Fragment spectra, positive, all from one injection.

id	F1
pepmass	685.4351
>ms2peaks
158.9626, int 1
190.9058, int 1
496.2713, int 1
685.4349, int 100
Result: Tentative composition C42H63NaO4P+. This ion alone may not settle the call. Retention 686 s.

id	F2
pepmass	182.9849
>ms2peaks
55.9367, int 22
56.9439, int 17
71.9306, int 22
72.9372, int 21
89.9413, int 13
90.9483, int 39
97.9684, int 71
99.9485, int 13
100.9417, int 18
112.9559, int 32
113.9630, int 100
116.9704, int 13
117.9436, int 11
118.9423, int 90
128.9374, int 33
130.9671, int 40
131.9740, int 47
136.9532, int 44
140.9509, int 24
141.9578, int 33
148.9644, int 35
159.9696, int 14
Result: Reads as inorganic or metal-containing ion. Retention 744 s.

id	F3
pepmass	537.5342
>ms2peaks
281.2959, int 17 [C18H37N2+]
282.2794, int 100 [C18H36NO+]
283.2823, int 23
299.3062, int 20 [C18H39N2O+]
336.8070, int 3
381.8002, int 5
426.7988, int 6
537.5382, int 3 [C34H69N2O2+ (precursor)]
Result: Tentatively N-[2-(hexadecanoylamino)ethyl]hexadecanamide, CCCCCCCCCCCCCCCC(=O)NCCNC(=O)CCCCCCCCCCCCCCC or a related isomer (C34H68N2O2, [M+H]+). Class: Fatty Acyls. Retention 686 s.
Possible structures for C34H68N2O2 [M+H]+ (probability): 0.66 N-[2-(hexadecanoylamino)ethyl]hexadecanamide, CCCCCCCCCCCCCCCC(=O)NCCNC(=O)CCCCCCCCCCCCCCC | 0.34 not listed

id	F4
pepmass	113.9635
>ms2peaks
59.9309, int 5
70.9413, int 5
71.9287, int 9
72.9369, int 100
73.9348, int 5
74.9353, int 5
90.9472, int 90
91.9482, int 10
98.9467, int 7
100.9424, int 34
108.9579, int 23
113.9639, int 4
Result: Reads as inorganic or metal-containing ion. Retention 739 s.

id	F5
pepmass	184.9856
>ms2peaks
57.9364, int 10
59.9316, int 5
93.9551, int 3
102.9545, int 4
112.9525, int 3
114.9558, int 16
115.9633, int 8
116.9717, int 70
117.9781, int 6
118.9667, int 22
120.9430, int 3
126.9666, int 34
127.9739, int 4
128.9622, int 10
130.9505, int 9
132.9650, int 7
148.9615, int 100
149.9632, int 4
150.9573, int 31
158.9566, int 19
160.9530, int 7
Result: Reads as inorganic or metal-containing ion. Retention 734 s.

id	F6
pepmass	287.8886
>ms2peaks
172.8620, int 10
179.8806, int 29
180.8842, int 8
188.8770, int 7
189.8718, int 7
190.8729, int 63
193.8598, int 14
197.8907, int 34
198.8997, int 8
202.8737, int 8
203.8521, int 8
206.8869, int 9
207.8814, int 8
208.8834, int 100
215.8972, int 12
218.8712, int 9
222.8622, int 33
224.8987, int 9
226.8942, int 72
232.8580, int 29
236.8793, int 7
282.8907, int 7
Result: Reads as inorganic or metal-containing ion. Retention 742 s.

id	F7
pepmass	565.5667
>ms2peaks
281.2966, int 17
282.2798, int 100 [C18H36NO+]
283.2826, int 16
284.8147, int 4
299.3078, int 20
300.3128, int 5
309.3260, int 13 [C20H41N2+]
310.3110, int 79 [C20H40NO+]
311.3141, int 23
312.3137, int 4
327.3375, int 22 [C20H43N2O+]
328.3423, int 5
Result: Likely N-[2-(hexadecanoylamino)ethyl]octadecanamide, CCCCCCCCCCCCCCCCCC(=O)NCCNC(=O)CCCCCCCCCCCCCCC or a close isomer (C36H72N2O2, [M+H]+). Retention 573 s.
Possible structures for C36H72N2O2 [M+H]+ (probability): 0.73 N-[2-(hexadecanoylamino)ethyl]octadecanamide, CCCCCCCCCCCCCCCCCC(=O)NCCNC(=O)CCCCCCCCCCCCCCC | 0.27 not listed

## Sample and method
Sample origin: Mus musculus
Instrument: maXis
Study design: Untargeted LC-MS/MS metabolomics of mouse samples in a study of e-cigarette vapor exposure.
Extract: methanol
Method: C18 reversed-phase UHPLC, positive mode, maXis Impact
Data set: SEED - - E-cig
